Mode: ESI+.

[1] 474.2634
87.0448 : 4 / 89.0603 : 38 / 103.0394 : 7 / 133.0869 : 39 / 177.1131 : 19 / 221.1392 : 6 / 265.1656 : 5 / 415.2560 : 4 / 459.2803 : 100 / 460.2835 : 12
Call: Fragments with one fitting formula: 103.0394 C4H7O3+, 89.0603 C4H9O2+. Often a marker: 89.0603 (polyethylene glycol unit); isomers are possible. Retention 2.7 min.

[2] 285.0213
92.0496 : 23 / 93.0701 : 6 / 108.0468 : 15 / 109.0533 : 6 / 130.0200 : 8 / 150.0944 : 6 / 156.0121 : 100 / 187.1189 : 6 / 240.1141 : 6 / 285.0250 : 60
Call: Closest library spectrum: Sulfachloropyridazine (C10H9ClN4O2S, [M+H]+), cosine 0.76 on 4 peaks; too weak to name it. Formula candidates: C10H10ClN4O2S+ 0.18. Retention 2.8 min.

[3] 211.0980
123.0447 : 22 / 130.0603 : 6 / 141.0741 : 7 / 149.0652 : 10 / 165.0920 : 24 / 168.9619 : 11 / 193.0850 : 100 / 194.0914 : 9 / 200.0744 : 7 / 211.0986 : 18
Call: Losses from the precursor: CH2O2 to 165.0920. Fragments with one fitting formula: 123.0447 C7H7O2+. Retention 2.8 min.

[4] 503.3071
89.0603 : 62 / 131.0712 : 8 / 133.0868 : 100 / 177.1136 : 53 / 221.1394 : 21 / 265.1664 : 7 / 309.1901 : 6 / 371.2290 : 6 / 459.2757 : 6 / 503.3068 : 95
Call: Ion formula C22H47O12+; adduct and structure open. A better scan would help confirm this. Retention 2.8 min.

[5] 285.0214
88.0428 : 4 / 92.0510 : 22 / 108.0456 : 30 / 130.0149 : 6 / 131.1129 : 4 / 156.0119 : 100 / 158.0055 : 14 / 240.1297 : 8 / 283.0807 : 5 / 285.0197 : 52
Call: [M+H]+ of C10H9ClN4O2S; best candidate, uncertain: Sulfachloropyridazine, Nc1ccc(S(=O)(=O)Nc2ccc(Cl)nn2)cc1. Likely class: Benzene and substituted derivatives. A better scan would help confirm this. Retention 2.8 min.
Chance of each structure for C10H9ClN4O2S [M+H]+: 54% Sulfachloropyridazine, Nc1ccc(S(=O)(=O)Nc2ccc(Cl)nn2)cc1 | 33% Sulfaclozine, Nc1ccc(S(=O)(=O)Nc2cncc(Cl)n2)cc1 | 13% none of these

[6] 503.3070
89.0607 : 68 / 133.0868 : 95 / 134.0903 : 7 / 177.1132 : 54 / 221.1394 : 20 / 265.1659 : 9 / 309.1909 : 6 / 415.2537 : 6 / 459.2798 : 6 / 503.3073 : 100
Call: Ion formula C22H47O12+; adduct and structure open. A better scan would help confirm this. Retention 2.8 min.

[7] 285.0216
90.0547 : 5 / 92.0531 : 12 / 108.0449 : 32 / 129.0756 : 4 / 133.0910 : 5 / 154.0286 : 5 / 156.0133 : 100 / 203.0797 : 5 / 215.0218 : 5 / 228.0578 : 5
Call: Ion formula C10H10ClN4O2S+; adduct and structure open. A better scan would help confirm this. Retention 2.8 min.

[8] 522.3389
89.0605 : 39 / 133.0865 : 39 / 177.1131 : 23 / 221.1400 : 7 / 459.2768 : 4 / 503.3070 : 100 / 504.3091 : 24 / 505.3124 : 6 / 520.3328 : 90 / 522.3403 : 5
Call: Fragments with one fitting formula: 89.0605 C4H9O2+. Often a marker: 89.0605 (polyethylene glycol unit); isomers are possible. Retention 2.8 min.

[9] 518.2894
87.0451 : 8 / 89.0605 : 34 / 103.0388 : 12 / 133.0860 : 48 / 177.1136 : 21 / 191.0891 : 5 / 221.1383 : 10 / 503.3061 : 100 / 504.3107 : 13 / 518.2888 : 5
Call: Fragments with one fitting formula: 103.0388 C4H7O3+, 89.0605 C4H9O2+. Often a marker: 89.0605 (polyethylene glycol unit); isomers are possible. Retention 2.8 min.

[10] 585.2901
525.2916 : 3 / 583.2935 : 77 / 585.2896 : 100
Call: Tentative composition C24H50KO13+. A better scan would help confirm this. Retention 2.9 min.

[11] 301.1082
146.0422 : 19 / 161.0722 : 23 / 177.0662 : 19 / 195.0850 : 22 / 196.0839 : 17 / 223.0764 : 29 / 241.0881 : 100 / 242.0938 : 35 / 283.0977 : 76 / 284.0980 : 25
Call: Ion formula C17H17O5+; adduct and structure open. A better scan would help confirm this. Retention 2.9 min.

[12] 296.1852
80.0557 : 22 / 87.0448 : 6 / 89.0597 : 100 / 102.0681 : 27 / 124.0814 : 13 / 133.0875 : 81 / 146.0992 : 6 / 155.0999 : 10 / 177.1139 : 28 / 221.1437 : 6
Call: Formula candidates: C16H26NO4+ 0.65. Top candidate: [M+H]+ of C16H25NO4. Fragments with one fitting formula: 89.0597 C4H9O2+, 87.0448 C4H7O2+. Often a marker: 89.0597 (polyethylene glycol unit); isomers are possible. Retention 3.0 min.

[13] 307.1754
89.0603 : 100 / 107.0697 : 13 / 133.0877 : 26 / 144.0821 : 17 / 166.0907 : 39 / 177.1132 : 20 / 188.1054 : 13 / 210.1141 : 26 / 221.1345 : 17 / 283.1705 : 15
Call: Fragments with one fitting formula: 107.0697 C4H11O3+, 89.0603 C4H9O2+. Often a marker: 89.0603 (polyethylene glycol unit); isomers are possible. Retention 3.0 min.

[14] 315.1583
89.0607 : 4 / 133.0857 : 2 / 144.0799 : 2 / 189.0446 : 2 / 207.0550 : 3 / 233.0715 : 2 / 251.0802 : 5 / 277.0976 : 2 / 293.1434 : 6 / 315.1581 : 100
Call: Tentative composition C19H23O4+. A better scan would help confirm this. Retention 3.0 min.

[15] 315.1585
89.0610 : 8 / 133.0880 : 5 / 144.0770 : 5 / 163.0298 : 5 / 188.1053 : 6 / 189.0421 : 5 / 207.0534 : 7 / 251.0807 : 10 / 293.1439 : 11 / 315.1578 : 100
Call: Tentative composition C19H23O4+. A better scan would help confirm this. Retention 3.0 min.

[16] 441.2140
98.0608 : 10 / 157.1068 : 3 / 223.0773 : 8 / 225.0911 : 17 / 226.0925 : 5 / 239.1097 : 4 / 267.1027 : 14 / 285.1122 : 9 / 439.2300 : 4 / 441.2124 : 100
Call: Fragments with one fitting formula: 98.0608 C5H8NO+. Retention 3.0 min.

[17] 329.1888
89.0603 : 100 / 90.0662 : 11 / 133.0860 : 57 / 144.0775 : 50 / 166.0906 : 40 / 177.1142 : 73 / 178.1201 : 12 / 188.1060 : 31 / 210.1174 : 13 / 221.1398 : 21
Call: Fragments with one fitting formula: 89.0603 C4H9O2+. Often a marker: 89.0603 (polyethylene glycol unit); isomers are possible. Retention 3.0 min.

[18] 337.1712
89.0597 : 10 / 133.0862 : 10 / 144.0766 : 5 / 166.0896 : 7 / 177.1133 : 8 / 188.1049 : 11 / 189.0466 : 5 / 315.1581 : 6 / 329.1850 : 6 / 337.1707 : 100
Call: Fragments with one fitting formula: 89.0597 C4H9O2+. Often a marker: 89.0597 (polyethylene glycol unit); isomers are possible. Retention 3.1 min.

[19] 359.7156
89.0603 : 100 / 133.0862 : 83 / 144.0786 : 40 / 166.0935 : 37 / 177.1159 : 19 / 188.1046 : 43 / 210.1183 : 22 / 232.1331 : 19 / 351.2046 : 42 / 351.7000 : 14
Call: Fragments with one fitting formula: 89.0603 C4H9O2+. Often a marker: 89.0603 (polyethylene glycol unit); isomers are possible. Retention 3.1 min.

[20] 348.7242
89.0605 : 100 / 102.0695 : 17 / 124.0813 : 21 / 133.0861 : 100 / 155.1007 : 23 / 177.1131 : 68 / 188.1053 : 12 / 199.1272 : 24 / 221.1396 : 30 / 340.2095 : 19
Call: Fragments with one fitting formula: 89.0605 C4H9O2+. Often a marker: 89.0605 (polyethylene glycol unit); isomers are possible. Retention 3.1 min.

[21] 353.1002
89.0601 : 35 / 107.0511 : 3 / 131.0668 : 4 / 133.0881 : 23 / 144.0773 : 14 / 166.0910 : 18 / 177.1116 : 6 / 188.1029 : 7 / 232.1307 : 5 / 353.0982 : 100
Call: Tentative composition C18H18NaO6+. Retention 3.1 min.

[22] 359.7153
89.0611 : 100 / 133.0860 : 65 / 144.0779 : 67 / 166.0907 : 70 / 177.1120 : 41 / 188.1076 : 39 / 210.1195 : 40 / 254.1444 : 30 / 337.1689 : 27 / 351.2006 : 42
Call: Not annotated. Retention 3.1 min.

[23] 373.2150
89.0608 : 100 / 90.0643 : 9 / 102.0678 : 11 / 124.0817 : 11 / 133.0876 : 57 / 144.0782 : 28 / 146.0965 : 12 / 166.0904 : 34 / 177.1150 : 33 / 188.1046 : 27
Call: Probably not a sample metabolite as such: magnesium adduct ion, MgC11H33N4O8+. Retention 3.1 min.

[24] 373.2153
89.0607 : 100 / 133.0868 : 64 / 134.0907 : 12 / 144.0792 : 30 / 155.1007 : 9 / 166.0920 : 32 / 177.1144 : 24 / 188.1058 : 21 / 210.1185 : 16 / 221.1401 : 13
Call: Probably not a sample metabolite as such: magnesium adduct ion, MgC11H33N4O8+. Retention 3.2 min.

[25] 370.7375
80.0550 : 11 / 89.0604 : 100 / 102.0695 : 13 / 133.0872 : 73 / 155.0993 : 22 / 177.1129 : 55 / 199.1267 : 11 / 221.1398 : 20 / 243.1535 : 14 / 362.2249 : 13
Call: Fragments with one fitting formula: 89.0604 C4H9O2+. Often a marker: 89.0604 (polyethylene glycol unit); isomers are possible. Retention 3.2 min.

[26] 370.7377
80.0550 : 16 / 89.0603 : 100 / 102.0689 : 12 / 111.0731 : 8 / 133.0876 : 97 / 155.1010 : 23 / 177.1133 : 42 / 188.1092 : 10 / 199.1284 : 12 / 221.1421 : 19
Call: Fragments with one fitting formula: 89.0603 C4H9O2+. Often a marker: 89.0603 (polyethylene glycol unit); isomers are possible. Retention 3.2 min.

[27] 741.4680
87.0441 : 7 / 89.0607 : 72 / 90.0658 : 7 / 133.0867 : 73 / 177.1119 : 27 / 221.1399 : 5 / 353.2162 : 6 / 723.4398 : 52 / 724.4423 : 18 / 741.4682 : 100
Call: Fragments with one fitting formula: 87.0441 C4H7O2+. Retention 3.2 min.

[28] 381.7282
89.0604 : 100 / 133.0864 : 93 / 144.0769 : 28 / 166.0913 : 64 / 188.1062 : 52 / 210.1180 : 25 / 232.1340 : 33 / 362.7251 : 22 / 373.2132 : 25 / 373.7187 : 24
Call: Fragments with one fitting formula: 89.0604 C4H9O2+. Often a marker: 89.0604 (polyethylene glycol unit); isomers are possible. Retention 3.2 min.

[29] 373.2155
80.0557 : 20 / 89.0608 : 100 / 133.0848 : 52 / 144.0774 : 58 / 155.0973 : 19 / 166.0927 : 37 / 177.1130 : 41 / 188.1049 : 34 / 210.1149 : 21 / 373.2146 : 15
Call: Probably not a sample metabolite as such: magnesium adduct ion, MgC11H33N4O8+. Retention 3.2 min.

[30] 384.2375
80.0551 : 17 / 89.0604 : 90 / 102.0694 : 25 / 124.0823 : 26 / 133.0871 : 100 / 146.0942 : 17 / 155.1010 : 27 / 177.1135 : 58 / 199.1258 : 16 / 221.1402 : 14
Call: Fragments with one fitting formula: 89.0604 C4H9O2+. Often a marker: 89.0604 (polyethylene glycol unit); isomers are possible. Retention 3.2 min.

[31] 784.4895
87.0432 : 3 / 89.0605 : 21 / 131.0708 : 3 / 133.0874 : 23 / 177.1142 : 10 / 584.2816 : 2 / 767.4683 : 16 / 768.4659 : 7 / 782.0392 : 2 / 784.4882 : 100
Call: Ion formula C34H74NO18+; adduct and structure open. Retention 3.2 min.

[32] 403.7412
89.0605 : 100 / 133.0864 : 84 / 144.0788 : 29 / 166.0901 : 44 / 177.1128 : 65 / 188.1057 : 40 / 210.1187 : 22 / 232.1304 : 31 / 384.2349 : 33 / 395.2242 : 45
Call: Fragments with one fitting formula: 89.0605 C4H9O2+. Often a marker: 89.0605 (polyethylene glycol unit); isomers are possible. Retention 3.2 min.

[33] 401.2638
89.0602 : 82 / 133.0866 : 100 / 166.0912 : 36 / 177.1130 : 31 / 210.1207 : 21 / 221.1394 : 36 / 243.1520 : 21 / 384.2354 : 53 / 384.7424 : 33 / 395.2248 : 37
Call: Tentative composition C20H37N2O6+. A better scan would help confirm this. Retention 3.2 min.

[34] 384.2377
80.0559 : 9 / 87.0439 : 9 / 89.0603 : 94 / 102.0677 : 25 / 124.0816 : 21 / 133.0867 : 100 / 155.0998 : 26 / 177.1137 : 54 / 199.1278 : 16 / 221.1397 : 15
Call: Fragments with one fitting formula: 89.0603 C4H9O2+, 87.0439 C4H7O2+. Often a marker: 89.0603 (polyethylene glycol unit); isomers are possible. Retention 3.2 min.

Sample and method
Species: Homo sapiens
Acquired on: maXis impact HD
Study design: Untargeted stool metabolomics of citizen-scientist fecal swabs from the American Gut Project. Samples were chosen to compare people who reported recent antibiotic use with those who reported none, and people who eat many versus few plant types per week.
Material: stool (fecal swab)
Method: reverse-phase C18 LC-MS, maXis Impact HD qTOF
Extract: 90% ethanol-water
Data set: American Gut Phase 1 - Metabolomics
